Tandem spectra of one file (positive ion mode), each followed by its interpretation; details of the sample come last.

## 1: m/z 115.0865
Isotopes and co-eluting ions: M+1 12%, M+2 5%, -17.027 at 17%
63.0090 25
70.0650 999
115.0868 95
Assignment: C5H11N2O+; most likely C5H10N2O as [M+H]+. No structure assigned. Class: Carboxylic acids and derivatives. This scan alone may not settle the call. Estimated probability 0.78. Eluted at 981 s. Collision energy 50.
Annotated peaks: 115.0868 = precursor; 70.0650 = C4H8N+
Candidates for C5H10N2O [M+H]+, with the chance of each: 29% prolinamide, NC(=O)C1CCCN1; 3% 3-aminopiperidin-2-one, NC1CCCNC1=O; 68% not listed

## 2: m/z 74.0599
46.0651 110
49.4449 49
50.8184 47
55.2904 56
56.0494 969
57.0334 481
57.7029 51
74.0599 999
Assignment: C3H8NO+; most likely C3H7NO as [M+H]+. No structure assigned. Estimated probability 0.89. Eluted at 981 s. Collision energy 50.
Annotated peaks: 74.0599 = precursor; 57.0334 = C3H5O+; 56.0494 = C3H6N+; 46.0651 = C2H8N+
Candidates for C3H7NO [M+H]+, with the chance of each: 39% Aminoacetone, CC(=O)CN; 9% Propanamide, CCC(N)=O; 3% 2-aminoprop-2-en-1-ol, C=C(N)CO; 49% not listed

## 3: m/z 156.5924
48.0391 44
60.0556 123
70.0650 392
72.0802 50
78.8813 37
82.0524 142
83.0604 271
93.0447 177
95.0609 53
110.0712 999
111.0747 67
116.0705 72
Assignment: Unassigned. Eluted at 982 s. Collision energy 50.

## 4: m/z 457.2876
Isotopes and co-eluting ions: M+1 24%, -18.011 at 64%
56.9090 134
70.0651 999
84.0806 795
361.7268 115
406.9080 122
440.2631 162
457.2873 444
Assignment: Fragments with one fitting formula: 84.0806 C5H10N+, 70.0651 C4H8N+. Possible markers: 84.0806 (lysine or pipecolate immonium), 70.0651 (proline immonium). Eluted at 982 s. Collision energy 50.

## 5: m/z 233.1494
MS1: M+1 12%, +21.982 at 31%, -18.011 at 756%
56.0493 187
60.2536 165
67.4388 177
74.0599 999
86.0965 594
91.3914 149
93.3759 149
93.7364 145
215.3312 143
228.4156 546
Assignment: C10H21N2O4+; most likely C10H20N2O4 as [M+H]+. No structure assigned. Class: Carboxylic acids and derivatives. Estimated probability 0.99. Eluted at 982 s. Collision energy 50.
Annotated peaks: 86.0965 = C5H12N+; 74.0599 = C3H8NO+; 56.0493 = C3H6N+
Candidates for C10H20N2O4 [M+H]+, with the chance of each: 11% Threonylleucine, CC(C)CC(NC(=O)C(N)C(C)O)C(=O)O; 5% Thr-Ile, CCC(C)C(NC(=O)C(N)C(C)O)C(=O)O; 84% not listed

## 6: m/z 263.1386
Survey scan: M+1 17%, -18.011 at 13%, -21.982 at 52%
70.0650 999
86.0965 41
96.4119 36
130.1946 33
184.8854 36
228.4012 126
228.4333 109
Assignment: Tentative composition C14H19N2O3+. Estimated probability 0.79. Eluted at 983 s. Collision energy 50.
Annotated peaks: 86.0965 = C5H12N+; 70.0650 = C4H8N+
Candidates for C14H18N2O3 [M+H]+, with the chance of each: 29% Prolylyphenylalanine, O=C(O)C(Cc1ccccc1)NC(=O)C1CCCN1; 71% not listed

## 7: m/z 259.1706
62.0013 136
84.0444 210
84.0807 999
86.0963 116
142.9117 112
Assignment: No annotation. Eluted at 983 s. Collision energy 50.

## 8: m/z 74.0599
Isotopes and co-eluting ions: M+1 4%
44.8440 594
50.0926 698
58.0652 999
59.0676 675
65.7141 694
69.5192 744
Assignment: Ion formula C3H8NO+; adduct and structure open. Much of the strong signal is not assigned to this ion. Eluted at 984 s. Collision energy 50.

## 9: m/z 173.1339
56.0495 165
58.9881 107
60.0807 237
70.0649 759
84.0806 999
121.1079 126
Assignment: Unknown. Eluted at 984 s. Collision energy 50.

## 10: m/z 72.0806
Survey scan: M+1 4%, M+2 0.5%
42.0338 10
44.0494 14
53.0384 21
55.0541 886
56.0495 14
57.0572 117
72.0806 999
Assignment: Ion formula C4H10N+; adduct and structure open. May be an in-source fragment. Estimated probability 1.00. Eluted at 984 s. Collision energy 50.
Annotated peaks: 72.0806 = precursor; 55.0541 = C4H7+

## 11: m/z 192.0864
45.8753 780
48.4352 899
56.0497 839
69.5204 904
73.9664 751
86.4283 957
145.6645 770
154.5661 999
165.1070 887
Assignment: Tentative composition C7H14NO5+. Much of the strong signal is not assigned to this ion. Eluted at 985 s. Collision energy 50.

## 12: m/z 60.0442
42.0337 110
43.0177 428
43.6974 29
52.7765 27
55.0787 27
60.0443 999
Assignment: Ion formula C2H6NO+; adduct and structure open. Estimated probability 0.99. Eluted at 988 s. Collision energy 50.
Annotated peaks: 60.0443 = precursor; 43.0177 = C2H3O+; 42.0337 = C2H4N+
Candidates for C2H5NO [M+H]+, with the chance of each: 17% N-Methylformamide, CNC=O; 3% Aminoacetaldehyde, NCC=O; 80% not listed

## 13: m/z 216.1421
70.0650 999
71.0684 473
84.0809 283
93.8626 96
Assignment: Likely H-Pro-Val-OH, CC(C)C(NC(=O)C1CCCN1)C(=O)O or a close isomer (C10H18N2O3, [M+H]+). What was isolated is the M+1 isotope of that ion. Estimated probability 0.73. Eluted at 988 s. Collision energy 50.

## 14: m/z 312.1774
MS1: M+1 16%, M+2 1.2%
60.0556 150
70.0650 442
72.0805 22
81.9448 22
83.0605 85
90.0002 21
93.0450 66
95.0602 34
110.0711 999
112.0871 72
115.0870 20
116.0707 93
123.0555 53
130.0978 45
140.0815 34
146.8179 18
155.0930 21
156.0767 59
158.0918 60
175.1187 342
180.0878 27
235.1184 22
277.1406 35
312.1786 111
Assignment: Tentatively arginylhistidine, N=C(N)NCCCC(N)C(=O)NC(Cc1cnc[nH]1)C(=O)O or a related isomer (C12H21N7O3, [M+H]+). Class: Carboxylic acids and derivatives. Estimated probability 0.51. Eluted at 988 s. Collision energy 50.
Annotated peaks: 312.1786 = precursor; 175.1187 = C6H15N4O2+; 158.0918 = C6H12N3O2+; 156.0767 = C6H10N3O2+; 130.0978 = C5H12N3O+; 123.0555 = C6H7N2O+; 116.0707 = C5H10NO2+; 112.0871 = C5H10N3+; 110.0711 = C5H8N3+; 93.0450 = C5H5N2+; 83.0605 = C4H7N2+; 70.0650 = C4H8N+
Candidates for C12H21N7O3 [M+H]+, with the chance of each: 32% arginylhistidine, N=C(N)NCCCC(N)C(=O)NC(Cc1cnc[nH]1)C(=O)O; 5% histidylarginine, NC(N)=NCCCC(NC(=O)C(N)Cc1cnc[nH]1)C(=O)O; 63% not listed

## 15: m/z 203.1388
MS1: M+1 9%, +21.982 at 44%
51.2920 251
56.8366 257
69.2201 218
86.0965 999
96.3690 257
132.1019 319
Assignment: C9H19N2O3+; most likely C9H18N2O3 as [M+H]+. No structure assigned. Estimated probability 0.98. Eluted at 988 s. Collision energy 50.
Annotated peaks: 132.1019 = C6H14NO2+; 86.0965 = C5H12N+
Candidates for C9H18N2O3 [M+H]+, with the chance of each: 39% Ala-Leu, CC(C)CC(NC(=O)C(C)N)C(=O)O; 10% Ala-Ile, CCC(C)C(NC(=O)C(C)N)C(=O)O; 51% not listed

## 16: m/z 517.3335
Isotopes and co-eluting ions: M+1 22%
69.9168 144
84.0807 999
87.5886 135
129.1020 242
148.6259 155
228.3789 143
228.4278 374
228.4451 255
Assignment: Ion formula C23H45N6O7+; adduct and structure open. This scan alone may not settle the call. Estimated probability 0.98. Eluted at 989 s. Collision energy 50.
Annotated peaks: 129.1020 = C6H13N2O+; 84.0807 = C5H10N+

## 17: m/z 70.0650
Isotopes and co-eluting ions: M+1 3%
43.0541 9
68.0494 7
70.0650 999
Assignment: Ion formula C4H8N+; adduct and structure open. Estimated probability 0.99. Eluted at 989 s. Collision energy 50.
Annotated peaks: 70.0650 = precursor; 43.0541 = C3H7+

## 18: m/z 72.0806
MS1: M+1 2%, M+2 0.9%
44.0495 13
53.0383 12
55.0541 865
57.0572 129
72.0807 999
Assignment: Ion formula C4H10N+; adduct and structure open. Estimated probability 1.00. Eluted at 989 s. Collision energy 50.
Annotated peaks: 72.0807 = precursor; 55.0541 = C4H7+

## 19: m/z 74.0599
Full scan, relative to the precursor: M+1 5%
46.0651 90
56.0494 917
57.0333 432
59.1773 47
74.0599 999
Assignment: C3H8NO+; most likely C3H7NO as [M+H]+. No structure assigned. Estimated probability 0.89. Eluted at 989 s. Collision energy 50.
Annotated peaks: 74.0599 = precursor; 57.0333 = C3H5O+; 56.0494 = C3H6N+; 46.0651 = C2H8N+
Candidates for C3H7NO [M+H]+, with the chance of each: 39% Aminoacetone, CC(=O)CN; 9% Propanamide, CCC(N)=O; 3% 2-aminoprop-2-en-1-ol, C=C(N)CO; 49% not listed

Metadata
Source: Escherichia coli
Acquired on: Thermo Orbitrap Exploris 240
Time: 2 h
Material: culture supernatant
Strain: clinical isolate
Dose: 4x MIC
Sample metadata: treatment: 4MIC CZA - 0MIC TGC; timepoint: 2h
Title: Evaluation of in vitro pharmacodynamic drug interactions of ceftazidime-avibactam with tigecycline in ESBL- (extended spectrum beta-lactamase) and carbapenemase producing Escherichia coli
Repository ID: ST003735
